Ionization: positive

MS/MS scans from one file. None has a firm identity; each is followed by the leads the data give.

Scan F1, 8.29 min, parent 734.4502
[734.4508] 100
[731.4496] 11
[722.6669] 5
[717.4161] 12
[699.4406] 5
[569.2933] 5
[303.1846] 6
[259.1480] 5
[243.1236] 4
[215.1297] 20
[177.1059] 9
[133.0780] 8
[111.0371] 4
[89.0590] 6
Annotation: Mass differences fit NH3 to 717.4161. Low-mass fragments fit 89.0590 C4H9O2+. Possible markers: 89.0590 (polyethylene glycol unit). No formula scored well. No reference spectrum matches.

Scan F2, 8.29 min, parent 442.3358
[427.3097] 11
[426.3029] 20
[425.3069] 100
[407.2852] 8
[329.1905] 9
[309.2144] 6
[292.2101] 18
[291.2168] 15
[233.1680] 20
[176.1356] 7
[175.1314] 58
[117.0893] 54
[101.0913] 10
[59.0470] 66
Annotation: Mass differences fit NH3 to 425.3069. No formula scored well. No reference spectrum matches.

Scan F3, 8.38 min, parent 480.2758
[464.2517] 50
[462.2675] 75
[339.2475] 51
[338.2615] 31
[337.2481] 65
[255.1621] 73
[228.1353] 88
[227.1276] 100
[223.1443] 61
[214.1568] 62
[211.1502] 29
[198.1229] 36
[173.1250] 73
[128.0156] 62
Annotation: Ion formula probably C26H42NO5S+. Class: Steroids and steroid derivatives.
Annotated peaks: 128.0156 C5H6NOS+ | 211.1502 C13H23S+ | 214.1568 C15H20N+ | 227.1276 C15H17NO+• | 228.1353 C15H18NO+ | 337.2481 C24H33O+ | 339.2475 C20H35O4+ | 464.2517 C26H40O5S+•

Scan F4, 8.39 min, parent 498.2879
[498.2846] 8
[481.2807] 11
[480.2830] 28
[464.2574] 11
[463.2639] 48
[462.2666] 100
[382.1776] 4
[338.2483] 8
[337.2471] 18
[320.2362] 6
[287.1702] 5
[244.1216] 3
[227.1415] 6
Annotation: The ion is C26H44NO6S+.

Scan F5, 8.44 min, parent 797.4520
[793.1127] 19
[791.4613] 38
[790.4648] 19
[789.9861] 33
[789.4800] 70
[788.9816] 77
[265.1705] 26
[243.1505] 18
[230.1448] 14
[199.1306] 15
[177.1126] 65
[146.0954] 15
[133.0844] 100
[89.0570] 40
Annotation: Low-mass fragments fit 146.0954 C10H12N+. No formula scored well. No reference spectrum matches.

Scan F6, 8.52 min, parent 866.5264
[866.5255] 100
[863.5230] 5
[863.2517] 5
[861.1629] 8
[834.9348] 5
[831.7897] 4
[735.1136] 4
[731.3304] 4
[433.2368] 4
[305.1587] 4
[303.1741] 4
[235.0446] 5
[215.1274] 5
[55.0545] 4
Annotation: Low-mass fragments fit 55.0545 C4H7+. No formula scored well. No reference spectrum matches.

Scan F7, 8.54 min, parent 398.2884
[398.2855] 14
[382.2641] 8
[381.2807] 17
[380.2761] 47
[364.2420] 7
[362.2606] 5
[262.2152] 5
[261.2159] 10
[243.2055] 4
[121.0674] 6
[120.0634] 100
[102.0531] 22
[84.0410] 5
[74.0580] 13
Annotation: Mass differences fit H2O to 380.2761. Low-mass fragments fit 120.0634 C4H10NO3+, 102.0531 C4H8NO2+. No formula scored well. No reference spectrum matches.

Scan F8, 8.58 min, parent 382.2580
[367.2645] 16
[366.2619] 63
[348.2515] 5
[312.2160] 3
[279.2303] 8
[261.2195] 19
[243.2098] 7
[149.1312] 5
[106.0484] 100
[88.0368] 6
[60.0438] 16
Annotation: C21H36NO5+; most likely C21H35NO5 as [M+H]+. No structure assigned. Class: Carboxylic acids and derivatives.
Annotated peaks: 60.0438 C2H6NO+ | 106.0484 C3H8NO3+ | 149.1312 C11H17+ | 261.2195 C18H29O+ | 279.2303 C18H31O2+

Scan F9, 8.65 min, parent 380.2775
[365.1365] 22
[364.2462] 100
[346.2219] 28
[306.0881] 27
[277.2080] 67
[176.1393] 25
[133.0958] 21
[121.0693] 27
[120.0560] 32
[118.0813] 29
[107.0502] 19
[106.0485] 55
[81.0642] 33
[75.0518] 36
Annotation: Ion formula probably C22H38NO4+.

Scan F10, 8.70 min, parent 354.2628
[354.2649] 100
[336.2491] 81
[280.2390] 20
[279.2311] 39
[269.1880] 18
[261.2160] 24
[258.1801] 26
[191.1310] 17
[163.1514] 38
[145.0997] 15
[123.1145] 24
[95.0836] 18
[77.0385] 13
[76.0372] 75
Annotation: Mass differences fit H2O to 336.2491. Low-mass fragments fit 145.0997 C11H13+. No formula scored well. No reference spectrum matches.

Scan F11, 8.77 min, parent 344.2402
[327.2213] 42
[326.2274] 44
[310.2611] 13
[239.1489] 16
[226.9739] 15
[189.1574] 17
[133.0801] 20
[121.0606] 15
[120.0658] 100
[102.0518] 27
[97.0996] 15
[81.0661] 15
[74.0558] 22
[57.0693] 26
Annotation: The ion is C18H34NO5+.

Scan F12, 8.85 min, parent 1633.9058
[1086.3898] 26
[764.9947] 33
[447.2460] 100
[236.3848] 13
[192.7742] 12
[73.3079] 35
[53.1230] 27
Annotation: Ion formula probably C86H134N2NaO26+. Much of the strong signal is not assigned to this ion.

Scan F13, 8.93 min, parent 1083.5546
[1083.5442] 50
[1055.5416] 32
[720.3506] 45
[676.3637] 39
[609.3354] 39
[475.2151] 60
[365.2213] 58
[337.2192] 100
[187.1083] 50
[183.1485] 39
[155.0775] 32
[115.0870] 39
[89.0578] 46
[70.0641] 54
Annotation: Low-mass fragments fit 89.0578 C4H9O2+, 70.0641 C4H8N+. Possible markers: 89.0578 (polyethylene glycol unit), 70.0641 (proline immonium). No formula scored well. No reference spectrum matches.

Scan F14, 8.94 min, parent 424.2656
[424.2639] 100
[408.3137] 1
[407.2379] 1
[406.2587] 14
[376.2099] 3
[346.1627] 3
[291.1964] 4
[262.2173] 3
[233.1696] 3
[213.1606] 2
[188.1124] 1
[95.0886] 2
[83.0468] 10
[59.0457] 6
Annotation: Ion formula probably C21H39NNaO6+. This ion alone may not settle the call.

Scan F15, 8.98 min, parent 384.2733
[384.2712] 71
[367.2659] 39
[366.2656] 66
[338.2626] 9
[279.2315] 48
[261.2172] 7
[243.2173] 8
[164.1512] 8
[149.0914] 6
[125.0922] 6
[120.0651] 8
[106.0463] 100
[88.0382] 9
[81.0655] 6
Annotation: C21H38NO5+; most likely C21H37NO5 as [M+H]+. No structure assigned.

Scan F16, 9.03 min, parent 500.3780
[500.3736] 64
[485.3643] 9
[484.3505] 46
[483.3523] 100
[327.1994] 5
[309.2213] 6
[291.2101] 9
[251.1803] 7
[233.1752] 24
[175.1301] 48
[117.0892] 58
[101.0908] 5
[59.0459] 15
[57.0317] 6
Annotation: Ion formula probably C24H54NO9+. The call may need more than this one scan.

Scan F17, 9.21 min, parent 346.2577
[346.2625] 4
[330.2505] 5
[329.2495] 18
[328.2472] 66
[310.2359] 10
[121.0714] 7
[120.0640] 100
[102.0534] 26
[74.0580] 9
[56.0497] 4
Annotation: Mass differences fit 2 H2O to 310.2359. Low-mass fragments fit 120.0640 C4H10NO3+, 102.0534 C4H8NO2+. No formula scored well. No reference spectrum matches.

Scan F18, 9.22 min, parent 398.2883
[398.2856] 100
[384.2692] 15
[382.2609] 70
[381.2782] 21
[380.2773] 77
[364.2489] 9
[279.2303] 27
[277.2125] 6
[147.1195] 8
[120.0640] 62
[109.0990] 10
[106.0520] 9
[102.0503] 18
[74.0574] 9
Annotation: C22H40NO5+; most likely C22H39NO5 as [M+H]+. No structure assigned. Class: Carboxylic acids and derivatives.
Annotated peaks: 109.0990 C8H13+ | 120.0640 C4H10NO3+ | 277.2125 C18H29O2+ | 279.2303 C18H31O2+ | 380.2773 C22H38NO4+ | 384.2692 C21H38NO5+ | 398.2856 precursor

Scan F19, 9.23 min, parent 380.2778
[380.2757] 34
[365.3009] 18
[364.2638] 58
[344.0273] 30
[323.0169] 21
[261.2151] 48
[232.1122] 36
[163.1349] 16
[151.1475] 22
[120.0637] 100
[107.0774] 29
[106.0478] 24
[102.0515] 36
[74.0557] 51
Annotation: C22H38NO4+; most likely C22H37NO4 as [M+H]+. No structure assigned. Much of the strong signal is not assigned to this ion.

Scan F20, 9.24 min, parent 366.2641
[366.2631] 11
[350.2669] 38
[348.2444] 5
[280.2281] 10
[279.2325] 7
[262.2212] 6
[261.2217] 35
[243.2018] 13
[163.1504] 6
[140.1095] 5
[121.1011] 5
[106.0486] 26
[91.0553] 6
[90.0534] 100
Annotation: Low-mass fragments fit 106.0486 C3H8NO3+, 90.0534 C3H8NO2+. No formula scored well. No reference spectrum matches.

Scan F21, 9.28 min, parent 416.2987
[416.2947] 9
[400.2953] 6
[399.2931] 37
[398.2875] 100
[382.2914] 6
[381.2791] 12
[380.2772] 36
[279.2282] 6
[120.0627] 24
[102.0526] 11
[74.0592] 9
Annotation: Ion formula probably C22H42NO6+.
Annotated peaks: 74.0592 C3H8NO+ | 279.2282 C18H31O2+ | 380.2772 C22H38NO4+ | 398.2875 C22H40NO5+ | 416.2947 precursor

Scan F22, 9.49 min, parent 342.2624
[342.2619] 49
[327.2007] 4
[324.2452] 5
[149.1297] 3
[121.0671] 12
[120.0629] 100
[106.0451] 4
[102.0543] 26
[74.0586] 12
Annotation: Low-mass fragments fit 102.0543 C4H8NO2+, 74.0586 C3H8NO+. No formula scored well. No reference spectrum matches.

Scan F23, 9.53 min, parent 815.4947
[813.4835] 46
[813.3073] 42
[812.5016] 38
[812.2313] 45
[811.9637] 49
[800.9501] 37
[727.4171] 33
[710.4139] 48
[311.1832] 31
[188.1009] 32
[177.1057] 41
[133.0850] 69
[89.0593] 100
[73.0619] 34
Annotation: Low-mass fragments fit 133.0850 C6H13O3+, 89.0593 C4H9O2+. Possible markers: 133.0850 (polyethylene glycol unit), 89.0593 (polyethylene glycol unit). No formula scored well. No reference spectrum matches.

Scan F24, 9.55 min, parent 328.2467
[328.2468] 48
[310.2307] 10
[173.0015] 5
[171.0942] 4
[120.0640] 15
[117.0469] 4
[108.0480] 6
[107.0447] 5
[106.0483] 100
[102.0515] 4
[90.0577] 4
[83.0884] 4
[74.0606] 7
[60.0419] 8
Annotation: Low-mass fragments fit 120.0640 C4H10NO3+, 106.0483 C3H8NO3+. Candidate ion formulas, none certain: C18H34NO4+ 0.36. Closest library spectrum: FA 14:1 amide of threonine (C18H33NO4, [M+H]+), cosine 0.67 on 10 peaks; too weak to name it.

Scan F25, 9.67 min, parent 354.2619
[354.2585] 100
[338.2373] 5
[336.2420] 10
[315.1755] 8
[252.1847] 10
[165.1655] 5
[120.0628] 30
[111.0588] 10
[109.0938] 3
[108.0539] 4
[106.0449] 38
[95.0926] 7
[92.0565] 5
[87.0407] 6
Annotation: Ion formula probably C20H36NO4+.

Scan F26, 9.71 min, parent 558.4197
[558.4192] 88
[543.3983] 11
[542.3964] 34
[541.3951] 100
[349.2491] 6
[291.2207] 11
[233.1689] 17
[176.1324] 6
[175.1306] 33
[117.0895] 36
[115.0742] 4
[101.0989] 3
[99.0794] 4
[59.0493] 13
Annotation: Ion formula probably C27H60NO10+. The call may need more than this one scan.

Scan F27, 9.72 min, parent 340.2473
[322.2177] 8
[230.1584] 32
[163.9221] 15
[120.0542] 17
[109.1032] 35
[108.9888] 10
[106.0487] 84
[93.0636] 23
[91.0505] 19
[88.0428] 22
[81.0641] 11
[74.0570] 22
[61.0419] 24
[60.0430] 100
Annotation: C19H34NO4+; most likely C19H33NO4 as [M+H]+. No structure assigned.

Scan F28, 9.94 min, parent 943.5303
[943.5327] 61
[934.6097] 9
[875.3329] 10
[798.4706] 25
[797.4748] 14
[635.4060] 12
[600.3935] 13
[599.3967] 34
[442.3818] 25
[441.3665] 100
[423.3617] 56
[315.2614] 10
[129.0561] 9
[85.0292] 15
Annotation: Ion formula probably C47H79N2O17+.
Annotated peaks: 315.2614 C17H35N2O3+ | 442.3818 C26H52NO4+ | 798.4706 C45H68NO11+ | 943.5327 precursor

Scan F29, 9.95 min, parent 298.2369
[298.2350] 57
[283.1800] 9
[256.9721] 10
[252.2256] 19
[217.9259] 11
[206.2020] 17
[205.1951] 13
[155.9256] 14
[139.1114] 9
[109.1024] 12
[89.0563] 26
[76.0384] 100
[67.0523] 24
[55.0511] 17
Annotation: Tentatively the lipid FA 15:1 amide of glycine (C17H31NO3, [M+H]+).
